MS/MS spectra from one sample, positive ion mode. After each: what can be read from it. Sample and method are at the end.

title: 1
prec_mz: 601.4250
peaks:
- [221.1539, 1.000, "C14H21O2+"]
- [165.0912, 0.528, "C10H13O2+"]
- [340.2393, 0.226, "C23H32O2+•"]
- [203.1432, 0.197, "C14H19O+"]
- [222.1576, 0.157]
- [440.2952, 0.147]
- [145.1011, 0.125, "C11H13+"]
- [352.2415, 0.124, "C24H32O2+•"]
- [181.1232, 0.123, "C11H17O2+"]
- [151.0755, 0.120, "C9H11O2+"]
- [287.2007, 0.117, "C19H27O2+"]
- [157.1022, 0.108, "C12H13+"]
- [299.2007, 0.104, "C20H27O2+"]
- [247.1700, 0.102, "C16H23O2+"]
- [121.1017, 0.102, "C9H13+"]
- [520.3571, 0.100, "C34H48O4+•"]
- [159.1174, 0.091, "C12H15+"]
- [133.1014, 0.089, "C10H13+"]
- [119.0855, 0.087, "C9H11+"]
- [163.1106, 0.083]
- [521.3583, 0.083]
- [234.1604, 0.082]
- [313.2162, 0.079, "C21H29O2+"]
- [147.0809, 0.077, "C10H11O+"]
- [185.1326, 0.075, "C14H17+"]
- [197.1315, 0.073]
- [207.1380, 0.069, "C13H19O2+"]
- [325.2178, 0.069, "C22H29O2+"]
Tentative composition C40H57O4+. Estimated probability 0.79. RT 9.1 min.

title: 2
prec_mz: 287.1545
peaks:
- [180.0807, 1.000, "C13H10N+"]
- [198.1162, 0.250, "C13H14N2+•"]
- [181.0863, 0.187]
- [197.1084, 0.085, "C13H13N2+"]
- [182.0957, 0.064, "C13H12N+"]
- [271.1252, 0.043]
Tentative composition C20H19N2+. A better scan would help confirm this. Estimated probability 0.71. RT 7.5 min.

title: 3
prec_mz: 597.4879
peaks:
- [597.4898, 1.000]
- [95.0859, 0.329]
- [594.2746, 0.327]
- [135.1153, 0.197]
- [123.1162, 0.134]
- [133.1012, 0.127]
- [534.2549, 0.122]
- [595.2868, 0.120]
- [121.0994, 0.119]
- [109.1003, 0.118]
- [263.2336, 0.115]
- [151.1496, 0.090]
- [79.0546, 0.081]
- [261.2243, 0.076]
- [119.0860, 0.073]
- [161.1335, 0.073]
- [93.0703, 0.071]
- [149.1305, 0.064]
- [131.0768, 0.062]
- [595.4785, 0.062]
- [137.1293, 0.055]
Ion formula C39H65O4+; adduct and structure open. A better scan would help confirm this. RT 9.0 min.

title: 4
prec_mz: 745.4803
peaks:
- [603.5359, 1.000, "C39H71O4+"]
- [148.9977, 0.389, "C2H7NaO4P+"]
- [745.4799, 0.382, "C41H71NaO8P+ (precursor)"]
- [604.5398, 0.310]
- [619.4706, 0.249]
- [620.4742, 0.145]
- [597.4896, 0.123, "C39H65O4+"]
- [605.5406, 0.099]
- [621.4865, 0.090, "C39H66NaO4+"]
- [263.2373, 0.061, "C18H31O+"]
- [598.4893, 0.059]
- [337.2740, 0.058, "C21H37O3+"]
- [599.4965, 0.054]
- [267.2687, 0.050, "C18H35O+"]
- [306.2817, 0.047]
- [743.4601, 0.042]
- [467.2524, 0.040, "C23H41NaO6P+"]
- [167.0073, 0.038]
- [465.2387, 0.035]
- [617.4552, 0.033]
- [123.1153, 0.031]
C41H71NaO8P+; most likely C41H71O8P as [M+Na]+. No structure assigned. Estimated probability 0.81. RT 8.9 min.
Ranked candidates for C41H71O8P [M+Na]+: CCC=CCC=CCC=CCCCCCCCC(=O)OC(COC(=O)CCCCCCCC=CCC=CCCCCC)COP(=O)(O)OCC: 0.44; CCC=CCC=CCC=CCCCCCCCCCC(=O)OC(COC(=O)CCCCCCCC=CCC=CCCC)COP(=O)(O)OCC: 0.06; none of these: 0.50

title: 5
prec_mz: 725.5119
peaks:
- [599.5042, 1.000, "C39H67O4+"]
- [600.5073, 0.461]
- [596.4714, 0.408]
- [597.4875, 0.351]
- [337.2709, 0.185]
- [601.5035, 0.160]
- [263.2367, 0.151, "C18H31O+"]
- [598.4914, 0.139]
- [95.0852, 0.138, "C7H11+"]
- [183.0431, 0.131, "C12H7O2+"]
- [81.0697, 0.095, "C6H9+"]
- [147.1174, 0.094, "C11H15+"]
- [261.2218, 0.090, "C18H29O+"]
- [595.4696, 0.090]
- [148.9968, 0.086]
- [121.1029, 0.084]
- [149.1320, 0.083, "C11H17+"]
- [723.4681, 0.081]
- [93.0705, 0.072, "C7H9+"]
- [133.1001, 0.070]
- [135.1194, 0.063]
- [161.1320, 0.062, "C12H17+"]
- [122.1043, 0.059]
- [338.2798, 0.058]
- [123.1128, 0.056]
- [722.4897, 0.054]
- [259.2050, 0.049, "C18H27O+"]
C41H74O8P+; most likely C41H73O8P as [M+H]+. No structure assigned. Estimated probability 0.94. RT 8.6 min.
Ranked candidates for C41H73O8P [M+H]+: CCCCCC=CCC=CCCCCCCCC(=O)OCC(COP(=O)(O)OCC)OC(=O)CCCCCCCC=CCC=CCCCCC: 0.30; CCC=CCC=CCC=CCCCCCCCCCC(=O)OC(COC(=O)CCCCCCCC=CCCCCCC)COP(=O)(O)OCC: 0.09; none of these: 0.61

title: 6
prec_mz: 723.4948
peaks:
- [597.4894, 1.000, "C39H65O4+"]
- [599.5038, 0.531, "C39H67O4+"]
- [595.4723, 0.381]
- [598.4932, 0.354]
- [600.5067, 0.219]
- [596.4763, 0.165]
- [148.9985, 0.147]
- [335.2589, 0.145, "C21H35O3+"]
- [337.2752, 0.142, "C21H37O3+"]
- [263.2361, 0.135, "C18H31O+"]
- [183.0439, 0.133, "C12H7O2+"]
- [261.2204, 0.125, "C18H29O+"]
- [135.1161, 0.096, "C10H15+"]
- [121.1025, 0.088]
- [95.0872, 0.083]
- [721.4769, 0.081]
- [317.2517, 0.075]
- [149.1344, 0.070]
- [573.4908, 0.068, "C37H65O4+"]
- [109.1006, 0.060, "C8H13+"]
- [123.1164, 0.050, "C9H15+"]
- [107.0862, 0.049, "C8H11+"]
- [161.1331, 0.049, "C12H17+"]
- [155.0090, 0.041]
- [147.1164, 0.041, "C11H15+"]
- [601.5172, 0.038]
- [69.0707, 0.037]
- [137.1343, 0.037]
C41H72O8P+; most likely C41H71O8P as [M+H]+. No structure assigned. A better scan would help confirm this. Estimated probability 0.91. RT 8.8 min.
Ranked candidates for C41H71O8P [M+H]+: CCC=CCC=CCC=CCCCCCCCC(=O)OC(COC(=O)CCCCCCCC=CCC=CCCCCC)COP(=O)(O)OCC: 0.42; none of these: 0.58

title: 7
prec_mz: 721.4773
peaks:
- [595.4724, 1.000]
- [599.5073, 0.493]
- [596.4788, 0.315]
- [597.4841, 0.214, "C37H66NaO4+"]
- [335.2570, 0.158]
- [263.2411, 0.145]
- [148.9949, 0.138]
- [598.4905, 0.138, "C37H67NaO4+•"]
- [261.2231, 0.133]
- [121.1006, 0.127, "C9H13+"]
- [721.4713, 0.101, "C39H71NaO8P+ (precursor)"]
- [600.5085, 0.093]
- [109.1030, 0.077]
- [577.5174, 0.070]
- [337.2759, 0.068, "C21H37O3+"]
- [151.1456, 0.068]
- [183.0400, 0.067]
- [573.4954, 0.058]
- [155.0114, 0.057]
- [135.1179, 0.054, "C10H15+"]
- [167.0134, 0.051]
- [93.0711, 0.050]
- [119.0853, 0.050, "C9H11+"]
- [317.2445, 0.049, "C19H34NaO2+"]
- [583.4231, 0.048]
- [571.4730, 0.047]
- [123.1163, 0.046, "C9H15+"]
- [574.4916, 0.043]
[M+Na]+ of C39H71O8P; probably CCC=CCC=CCC=CCCCCCCCC(=O)OC(COC(=O)CCCCCCCCCCCCCCC)COP(=O)(O)OCC or a near isomer. Class: Glycerophospholipids. Estimated probability 0.88. RT 8.6 min.
Ranked candidates for C39H71O8P [M+Na]+: CCC=CCC=CCC=CCCCCCCCC(=O)OC(COC(=O)CCCCCCCCCCCCCCC)COP(=O)(O)OCC: 0.21; CCCC=CCC=CCCCCCCCC(=O)OC(COC(=O)CCCCCCCC=CCCCCCCCC)COP(=O)(O)OCC: 0.04; CCC=CCC=CCC=CCCCCCCCCCC(=O)OC(COC(=O)CCCCCCCCCCCCC)COP(=O)(O)OCC: 0.03; none of these: 0.72

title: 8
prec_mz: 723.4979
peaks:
- [597.4888, 1.000]
- [599.5044, 0.750, "C39H67O4+"]
- [595.4750, 0.571, "C39H63O4+"]
- [598.4924, 0.442]
- [600.5072, 0.311]
- [596.4775, 0.199]
- [721.4787, 0.180]
- [148.9975, 0.164]
- [335.2568, 0.157, "C21H35O3+"]
- [263.2353, 0.155]
- [337.2738, 0.151, "C21H37O3+"]
- [261.2201, 0.137, "C18H29O+"]
- [121.1019, 0.100, "C9H13+"]
- [135.1151, 0.099]
- [183.0431, 0.097]
- [149.1303, 0.090]
- [107.0851, 0.090, "C8H11+"]
- [109.1032, 0.080]
- [95.0853, 0.074, "C7H11+"]
- [720.4675, 0.072]
- [123.1175, 0.062, "C9H15+"]
- [336.2657, 0.055]
- [93.0693, 0.054, "C7H9+"]
- [137.1293, 0.052]
- [145.1023, 0.051, "C11H13+"]
- [601.5051, 0.050]
- [573.4905, 0.048, "C37H65O4+"]
- [81.0713, 0.046]
C41H72O8P+; most likely C41H71O8P as [M+H]+. No structure assigned. A better scan would help confirm this. Estimated probability 0.86. RT 8.7 min.
Ranked candidates for C41H71O8P [M+H]+: CCC=CCC=CCC=CCCCCCCCC(=O)OC(COC(=O)CCCCCCCC=CCC=CCCCCC)COP(=O)(O)OCC: 0.30; none of these: 0.70

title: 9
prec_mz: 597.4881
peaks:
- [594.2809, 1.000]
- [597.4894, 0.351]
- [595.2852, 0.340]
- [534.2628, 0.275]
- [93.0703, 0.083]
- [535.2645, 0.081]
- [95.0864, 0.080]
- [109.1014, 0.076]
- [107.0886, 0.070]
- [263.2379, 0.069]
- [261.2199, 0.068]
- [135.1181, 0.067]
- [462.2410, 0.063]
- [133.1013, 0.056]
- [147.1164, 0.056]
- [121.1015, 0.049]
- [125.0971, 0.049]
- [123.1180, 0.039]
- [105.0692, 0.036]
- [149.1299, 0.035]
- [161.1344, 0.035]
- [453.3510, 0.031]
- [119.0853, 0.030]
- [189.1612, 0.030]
Tentative composition C39H65O4+. A better scan would help confirm this. Much of the strong signal is not assigned to this ion. RT 8.9 min.

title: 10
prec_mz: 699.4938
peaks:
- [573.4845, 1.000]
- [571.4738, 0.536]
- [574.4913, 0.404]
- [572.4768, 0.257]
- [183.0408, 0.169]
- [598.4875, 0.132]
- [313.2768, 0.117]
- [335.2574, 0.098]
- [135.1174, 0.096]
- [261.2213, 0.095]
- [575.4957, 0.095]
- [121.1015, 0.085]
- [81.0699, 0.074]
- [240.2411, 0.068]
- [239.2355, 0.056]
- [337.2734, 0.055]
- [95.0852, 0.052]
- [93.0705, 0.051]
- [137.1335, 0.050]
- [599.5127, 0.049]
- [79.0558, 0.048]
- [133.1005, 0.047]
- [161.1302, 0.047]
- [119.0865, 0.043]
C39H72O8P+; most likely C39H71O8P as [M+H]+. No structure assigned. RT 8.8 min.

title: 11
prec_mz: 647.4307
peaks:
- [521.4200, 1.000, "C32H57O5+"]
- [522.4247, 0.415]
- [337.1062, 0.207]
- [149.1323, 0.135, "C11H17+"]
- [167.1421, 0.104]
- [241.1793, 0.104, "C14H25O3+"]
- [183.0430, 0.093]
- [523.4255, 0.088]
- [337.2726, 0.073, "C21H37O3+"]
- [338.1083, 0.058]
- [201.0539, 0.041, "C12H9O3+"]
- [135.1183, 0.038]
- [155.0093, 0.037]
- [259.1898, 0.037]
- [263.2411, 0.034]
- [123.1154, 0.033]
- [521.3303, 0.031]
- [95.0863, 0.030]
C34H64O9P+; most likely C34H63O9P as [M+H]+. No structure assigned. Estimated probability 0.74. RT 9.0 min.
Ranked candidates for C34H63O9P [M+H]+: CCCCCC=CCC=CCCCCCCCC(=O)OC(COC(=O)CCCCCCCCCCO)COP(=O)(O)OCC (in silico): 0.11; CCCCCC=CCC=CCCCCCCCC(=O)OCC(COP(=O)(O)OCC)OC(=O)CCCCCCCCCCO (in silico): 0.05; none of these: 0.84

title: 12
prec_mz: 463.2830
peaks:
- [337.2735, 1.000, "C21H37O3+"]
- [338.2787, 0.315]
- [127.0163, 0.125, "C2H8O4P+"]
- [98.9846, 0.107, "H4O4P+"]
- [95.0870, 0.091]
- [155.0114, 0.067, "C3H8O5P+"]
- [183.0416, 0.058, "C5H12O5P+"]
- [133.1021, 0.048, "C10H13+"]
- [123.1194, 0.043]
- [109.1007, 0.042, "C8H13+"]
- [135.1155, 0.039]
- [161.1336, 0.039]
- [201.0520, 0.038]
- [263.2365, 0.035]
- [83.0860, 0.034]
- [147.1164, 0.033]
Tentatively CCCCCC=CCC=CCCCCCCCC(=O)OCC(O)COP(=O)(O)OCC or a related isomer (C23H43O7P, [M+H]+). Estimated probability 0.53. RT 7.5 min.
Ranked candidates for C23H43O7P [M+H]+: CCCCCC=CCC=CCCCCCCCC(=O)OCC(O)COP(=O)(O)OCC: 0.41; CCCCCC=CCC=CCCCCCCCC(=O)OC(CO)COP(=O)(O)OCC (in silico): 0.05; none of these: 0.54

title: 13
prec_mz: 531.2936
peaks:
- [531.2921, 1.000, "C28H44NaO8+ (precursor)"]
- [367.2482, 0.616, "C21H35O5+"]
- [368.2512, 0.149]
- [187.0417, 0.035]
C28H44NaO8+; most likely C28H44O8 as [M+Na]+. No structure assigned. Another ion of the same compound would help confirm this. Estimated probability 0.87. RT 6.1 min.

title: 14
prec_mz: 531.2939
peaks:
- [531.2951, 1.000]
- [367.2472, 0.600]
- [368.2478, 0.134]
Formula candidates: C28H44NaO8+ (94% of fragment height). RT 6.1 min.

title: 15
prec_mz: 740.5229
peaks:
- [603.5349, 1.000, "C39H71O4+"]
- [597.4874, 0.748]
- [619.4677, 0.360, "C34H68O7P+"]
- [148.9975, 0.348]
- [306.2803, 0.331, "C20H36NO+"]
- [598.4933, 0.316]
- [337.2762, 0.258]
- [604.5370, 0.247]
- [263.1631, 0.234, "C16H23O3+"]
- [599.4999, 0.147]
- [599.4343, 0.135, "C33H62NO6P+•"]
- [263.2359, 0.113, "C18H31O+"]
- [307.2835, 0.103]
- [617.4492, 0.085]
- [123.1173, 0.082, "C9H15+"]
- [95.0857, 0.081, "C7H11+"]
- [338.2823, 0.072]
- [109.1008, 0.060, "C8H13+"]
- [183.0409, 0.060, "C5H12O5P+"]
- [465.2388, 0.049]
- [595.4707, 0.048]
- [261.2235, 0.045]
- [135.1153, 0.042]
- [308.2942, 0.042, "C20H38NO+"]
- [281.1757, 0.042, "C16H25O4+"]
- [618.4512, 0.041]
- [600.5038, 0.039]
- [600.4357, 0.039]
C41H75NO8P+; most likely C41H74NO8P as [M+H]+. No structure assigned. Estimated probability 0.74. RT 9.1 min.

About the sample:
Source given for the study: food metagenome
Instrument: maXis
Study design: Untargeted LC-MS/MS foodomics survey of many different foods (plants, meats, fish, teas, nuts) extracted with ethanol. Each sample is a different food item, so the design is a catalogue of food types rather than an intervention.
Run details: material: blood orange peel; method: C18 RP-UHPLC, positive mode, Bruker maXis Impact; setting: food; extract: ethanol; food type: Orange_peel
Study: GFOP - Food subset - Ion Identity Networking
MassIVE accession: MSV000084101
